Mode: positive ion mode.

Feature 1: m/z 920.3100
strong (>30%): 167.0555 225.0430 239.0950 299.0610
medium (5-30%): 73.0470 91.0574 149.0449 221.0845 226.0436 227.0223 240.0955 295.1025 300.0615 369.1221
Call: Reads as siloxane background ion. Observed at 427 s.

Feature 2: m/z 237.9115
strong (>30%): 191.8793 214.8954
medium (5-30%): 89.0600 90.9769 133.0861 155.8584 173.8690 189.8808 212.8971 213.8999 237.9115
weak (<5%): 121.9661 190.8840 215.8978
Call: Reads as inorganic or metal-containing ion. Observed at 433 s.

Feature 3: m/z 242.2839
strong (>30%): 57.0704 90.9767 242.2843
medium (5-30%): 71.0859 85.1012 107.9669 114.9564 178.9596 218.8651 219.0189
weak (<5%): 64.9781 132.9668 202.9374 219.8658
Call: Ion formula C16H36N+; adduct and structure open. Observed at 441 s.

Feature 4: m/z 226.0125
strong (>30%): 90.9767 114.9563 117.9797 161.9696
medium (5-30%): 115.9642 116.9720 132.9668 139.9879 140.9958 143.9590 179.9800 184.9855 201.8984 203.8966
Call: Reads as inorganic or metal-containing ion. Observed at 438 s.

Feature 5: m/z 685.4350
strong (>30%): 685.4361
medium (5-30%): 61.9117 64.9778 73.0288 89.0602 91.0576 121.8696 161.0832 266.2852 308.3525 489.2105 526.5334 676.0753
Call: Ion formula C42H63NaO4P+; adduct and structure open. This ion alone may not settle the call. Observed at 443 s.

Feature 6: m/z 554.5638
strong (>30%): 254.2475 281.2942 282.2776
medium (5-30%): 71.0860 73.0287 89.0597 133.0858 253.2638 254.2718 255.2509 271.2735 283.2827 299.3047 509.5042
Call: Tentative composition C34H72N3O2+. This ion alone may not settle the call. Observed at 433 s.
Fragment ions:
  71.0860 = C5H11+
  73.0287 = C3H5O2+
  253.2638 = C16H33N2+
  254.2475 = C16H32NO+
  271.2735 = C16H35N2O+
  281.2942 = C18H37N2+
  282.2776 = C18H36NO+
  299.3047 = C18H39N2O+
  509.5042 = C32H65N2O2+

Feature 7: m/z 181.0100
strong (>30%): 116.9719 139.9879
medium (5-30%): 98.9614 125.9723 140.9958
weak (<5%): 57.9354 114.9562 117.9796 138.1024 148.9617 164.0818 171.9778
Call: Reads as inorganic or metal-containing ion. A better scan would help confirm this. Observed at 423 s.

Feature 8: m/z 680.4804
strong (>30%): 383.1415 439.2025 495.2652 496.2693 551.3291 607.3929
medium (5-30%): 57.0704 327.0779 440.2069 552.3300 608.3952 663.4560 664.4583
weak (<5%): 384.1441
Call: [M+NH4]+ of C42H63O4P, probably Tris(2,4-di-tert-butylphenyl)phosphate, CC(C)(C)c1ccc(OP(=O)(Oc2ccc(C(C)(C)C)cc2C(C)(C)C)Oc2ccc(C(C)(C)C)cc2C(C)(C)C)c(C(C)(C)C)c1. Observed at 446 s.
Fragment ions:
  57.0704 = C4H9+ (*C(C)(C)C)
  327.0779 = C18H16O4P+
  383.1415 = C22H24O4P+
  439.2025 = C26H32O4P+
  495.2652 = C30H40O4P+
  551.3291 = C34H48O4P+
  607.3929 = C38H56O4P+
  663.4560 = C42H64O4P+
  664.4583 = C42H65O4P+•
Possible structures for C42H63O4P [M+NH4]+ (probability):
  0.86 Tris(2,4-di-tert-butylphenyl)phosphate, CC(C)(C)c1ccc(OP(=O)(Oc2ccc(C(C)(C)C)cc2C(C)(C)C)Oc2ccc(C(C)(C)C)cc2C(C)(C)C)c(C(C)(C)C)c1
  0.14 other

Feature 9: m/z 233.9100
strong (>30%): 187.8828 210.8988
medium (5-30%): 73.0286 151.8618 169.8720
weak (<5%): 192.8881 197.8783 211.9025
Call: Reads as inorganic or metal-containing ion. Observed at 435 s.

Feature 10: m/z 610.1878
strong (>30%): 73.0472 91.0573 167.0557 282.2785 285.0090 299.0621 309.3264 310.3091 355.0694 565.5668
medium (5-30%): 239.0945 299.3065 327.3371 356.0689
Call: Reads as siloxane background ion. Observed at 431 s.

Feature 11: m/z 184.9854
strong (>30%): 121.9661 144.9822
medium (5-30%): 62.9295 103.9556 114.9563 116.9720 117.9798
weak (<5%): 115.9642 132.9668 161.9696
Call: Reads as inorganic or metal-containing ion. Observed at 431 s.

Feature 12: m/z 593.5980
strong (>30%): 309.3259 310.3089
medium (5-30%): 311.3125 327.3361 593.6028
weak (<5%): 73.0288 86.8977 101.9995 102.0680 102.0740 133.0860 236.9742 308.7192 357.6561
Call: Likely CCCCCCCCCCCCCCCCCC(=O)NCCNC(=O)CCCCCCCCCCCCCCCCC or a close isomer (C38H76N2O2, [M+H]+). Observed at 428 s.
Fragment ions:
  309.3259 = C20H41N2+
  310.3089 = C20H40NO+
  327.3361 = C20H43N2O+
  593.6028 = C38H77N2O2+ (precursor)
Possible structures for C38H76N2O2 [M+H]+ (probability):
  0.74 CCCCCCCCCCCCCCCCCC(=O)NCCNC(=O)CCCCCCCCCCCCCCCCC
  0.26 other

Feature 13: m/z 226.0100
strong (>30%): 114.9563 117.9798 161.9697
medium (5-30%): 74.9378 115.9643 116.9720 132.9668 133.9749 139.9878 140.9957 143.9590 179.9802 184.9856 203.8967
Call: Reads as inorganic or metal-containing ion. Observed at 426 s.

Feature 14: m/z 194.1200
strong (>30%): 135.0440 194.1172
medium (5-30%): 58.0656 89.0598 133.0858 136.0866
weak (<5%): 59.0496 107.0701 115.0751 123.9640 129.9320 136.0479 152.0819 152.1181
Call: Likely formula C11H15NO2 ([M+H]+, ion C11H16NO2+). Observed at 444 s.
Fragment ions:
  58.0656 = C3H8N+
  135.0440 = C8H7O2+
  194.1172 = C11H16NO2+ (precursor)

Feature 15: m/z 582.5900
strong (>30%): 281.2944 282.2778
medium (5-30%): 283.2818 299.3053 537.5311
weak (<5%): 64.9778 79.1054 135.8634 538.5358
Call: Likely N-[2-(hexadecanoylamino)ethyl]octadecanamide, CCCCCCCCCCCCCCCCCC(=O)NCCNC(=O)CCCCCCCCCCCCCCC or a close isomer (C36H72N2O2, [M+NH4]+). Observed at 435 s.
Fragment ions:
  281.2944 = C18H37N2+
  282.2778 = C18H36NO+
  299.3053 = C18H39N2O+
Possible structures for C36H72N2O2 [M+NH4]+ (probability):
  0.71 N-[2-(hexadecanoylamino)ethyl]octadecanamide, CCCCCCCCCCCCCCCCCC(=O)NCCNC(=O)CCCCCCCCCCCCCCC
  0.29 other

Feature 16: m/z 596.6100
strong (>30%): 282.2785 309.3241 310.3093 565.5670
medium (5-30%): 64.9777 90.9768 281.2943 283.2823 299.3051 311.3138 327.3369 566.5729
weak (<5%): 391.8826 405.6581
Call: Tentative composition C37H78N3O2+. Observed at 447 s.
Fragment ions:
  281.2943 = C18H37N2+
  282.2785 = C18H36NO+
  299.3051 = C18H39N2O+
  310.3093 = C20H40NO+
  327.3369 = C20H43N2O+
  565.5670 = C36H73N2O2+
Possible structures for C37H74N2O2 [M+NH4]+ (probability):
  0.50 N-[2-(heptadecanoylamino)ethyl]octadecanamide, CCCCCCCCCCCCCCCCCC(=O)NCCNC(=O)CCCCCCCCCCCCCCCC
  0.50 other

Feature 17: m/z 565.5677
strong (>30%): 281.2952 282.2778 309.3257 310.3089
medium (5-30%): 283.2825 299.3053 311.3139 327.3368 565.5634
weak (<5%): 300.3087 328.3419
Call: Likely N-[2-(hexadecanoylamino)ethyl]octadecanamide, CCCCCCCCCCCCCCCCCC(=O)NCCNC(=O)CCCCCCCCCCCCCCC or a close isomer (C36H72N2O2, [M+H]+). Likely class: Fatty Acyls. Observed at 429 s.
Fragment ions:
  281.2952 = C18H37N2+
  282.2778 = C18H36NO+
  299.3053 = C18H39N2O+
  309.3257 = C20H41N2+
  310.3089 = C20H40NO+
  327.3368 = C20H43N2O+
  565.5634 = C36H73N2O2+ (precursor)
Possible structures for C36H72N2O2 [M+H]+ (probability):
  0.73 N-[2-(hexadecanoylamino)ethyl]octadecanamide, CCCCCCCCCCCCCCCCCC(=O)NCCNC(=O)CCCCCCCCCCCCCCC
  0.27 other

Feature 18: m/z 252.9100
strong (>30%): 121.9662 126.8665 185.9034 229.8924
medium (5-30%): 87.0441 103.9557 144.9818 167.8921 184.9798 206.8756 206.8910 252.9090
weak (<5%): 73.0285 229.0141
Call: Reads as inorganic or metal-containing ion. Observed at 440 s.

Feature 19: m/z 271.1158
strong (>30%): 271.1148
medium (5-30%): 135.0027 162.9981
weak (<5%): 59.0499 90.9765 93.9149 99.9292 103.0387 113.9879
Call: Tentative composition C11H20NaO6+. This ion alone may not settle the call. Observed at 437 s.

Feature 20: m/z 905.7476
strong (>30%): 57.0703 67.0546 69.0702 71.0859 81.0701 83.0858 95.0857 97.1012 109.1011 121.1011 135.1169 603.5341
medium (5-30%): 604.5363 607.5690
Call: Tentative composition C57H100NaO6+. What was isolated is the M+2 isotope of that ion. Observed at 435 s.

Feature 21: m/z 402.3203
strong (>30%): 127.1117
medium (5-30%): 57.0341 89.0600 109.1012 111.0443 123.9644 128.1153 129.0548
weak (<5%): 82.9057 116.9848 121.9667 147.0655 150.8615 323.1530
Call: Likely formula C22H40O5 ([M+NH4]+, ion C22H44NO5+). Observed at 425 s.
Fragment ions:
  57.0341 = C3H5O+
  109.1012 = C8H13+
  111.0443 = C6H7O2+
  127.1117 = C8H15O+
  129.0548 = C6H9O3+
  147.0655 = C6H11O4+

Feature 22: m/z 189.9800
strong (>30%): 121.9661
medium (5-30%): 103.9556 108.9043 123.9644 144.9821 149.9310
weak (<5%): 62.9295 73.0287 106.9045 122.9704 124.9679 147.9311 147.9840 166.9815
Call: Reads as inorganic or metal-containing ion. Observed at 442 s.

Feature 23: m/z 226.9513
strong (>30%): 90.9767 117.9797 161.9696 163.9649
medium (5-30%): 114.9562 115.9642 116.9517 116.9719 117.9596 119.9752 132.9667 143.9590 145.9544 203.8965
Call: Reads as inorganic or metal-containing ion. Observed at 444 s.

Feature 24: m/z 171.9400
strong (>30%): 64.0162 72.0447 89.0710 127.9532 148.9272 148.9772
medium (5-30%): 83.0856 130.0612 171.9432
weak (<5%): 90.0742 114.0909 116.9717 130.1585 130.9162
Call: No confident match or formula. Observed at 429 s.

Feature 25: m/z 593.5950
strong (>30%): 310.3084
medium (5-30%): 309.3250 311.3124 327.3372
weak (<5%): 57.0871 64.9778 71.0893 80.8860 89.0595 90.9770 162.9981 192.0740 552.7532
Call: Likely CCCCCCCCCCCCCCCCCC(=O)NCCNC(=O)CCCCCCCCCCCCCCCCC or a close isomer (C38H76N2O2, [M+H]+). Likely class: Fatty Acyls. Observed at 449 s.
Fragment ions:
  309.3250 = C20H41N2+
  310.3084 = C20H40NO+
  327.3372 = C20H43N2O+
Possible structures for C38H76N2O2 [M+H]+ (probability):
  0.74 CCCCCCCCCCCCCCCCCC(=O)NCCNC(=O)CCCCCCCCCCCCCCCCC
  0.26 other

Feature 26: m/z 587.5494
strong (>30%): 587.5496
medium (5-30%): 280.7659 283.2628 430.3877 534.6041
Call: Reads as inorganic or metal-containing ion. A better scan would help confirm this. Observed at 437 s.

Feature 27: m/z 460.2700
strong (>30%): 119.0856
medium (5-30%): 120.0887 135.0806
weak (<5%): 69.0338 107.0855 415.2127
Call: By mass alone: 119.0856 C9H11+. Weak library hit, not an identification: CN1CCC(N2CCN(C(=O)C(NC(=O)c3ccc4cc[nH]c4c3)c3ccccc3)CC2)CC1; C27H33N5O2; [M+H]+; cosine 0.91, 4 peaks. Observed at 423 s.

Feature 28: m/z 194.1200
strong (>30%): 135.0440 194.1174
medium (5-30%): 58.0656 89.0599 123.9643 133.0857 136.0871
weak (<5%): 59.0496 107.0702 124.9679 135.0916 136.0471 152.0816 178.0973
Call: Likely formula C11H15NO2 ([M+H]+, ion C11H16NO2+). Observed at 423 s.
Fragment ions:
  58.0656 = C3H8N+
  59.0496 = C3H7O+
  135.0440 = C8H7O2+
  194.1174 = C11H16NO2+ (precursor)

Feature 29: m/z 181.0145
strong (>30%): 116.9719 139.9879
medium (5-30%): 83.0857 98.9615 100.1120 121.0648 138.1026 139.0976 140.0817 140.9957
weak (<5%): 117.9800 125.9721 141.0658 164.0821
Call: Reads as nickel adduct ion (NiC6H9N3+). Observed at 443 s.

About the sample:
Sample origin: Rattus norvegicus
Instrument: Q Exactive
This injection: material: feces
Study: ONR RatStudy
